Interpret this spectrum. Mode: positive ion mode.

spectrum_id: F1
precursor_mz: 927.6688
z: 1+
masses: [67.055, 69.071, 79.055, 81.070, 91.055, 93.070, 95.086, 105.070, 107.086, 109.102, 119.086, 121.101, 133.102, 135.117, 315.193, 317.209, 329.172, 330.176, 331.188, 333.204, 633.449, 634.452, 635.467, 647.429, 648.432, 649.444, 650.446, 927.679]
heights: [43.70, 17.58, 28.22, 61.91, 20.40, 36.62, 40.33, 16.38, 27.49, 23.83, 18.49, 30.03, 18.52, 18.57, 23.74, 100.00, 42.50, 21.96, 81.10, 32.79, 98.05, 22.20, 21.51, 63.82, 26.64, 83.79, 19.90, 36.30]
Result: Fragments with one fitting formula: 119.086 C9H11+, 109.102 C8H13+, 107.086 C8H11+, 105.070 C8H9+, 95.086 C7H11+, 93.070 C7H9+, 91.055 C7H7+, 81.070 C6H9+, 79.055 C6H7+, 69.071 C5H9+, 67.055 C5H7+. Possible markers: 91.055 (benzyl or tropylium). No confident formula. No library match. Observed at 623 s.

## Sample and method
Organism or sample type: Euphorbiaceae
Mass spectrometer: Q-Exactive Plus
Preparation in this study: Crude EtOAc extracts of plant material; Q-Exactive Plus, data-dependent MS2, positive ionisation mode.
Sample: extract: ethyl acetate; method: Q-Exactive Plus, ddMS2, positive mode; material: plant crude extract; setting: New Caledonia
Title: New Caledonian Euphorbiaceae part1
MassIVE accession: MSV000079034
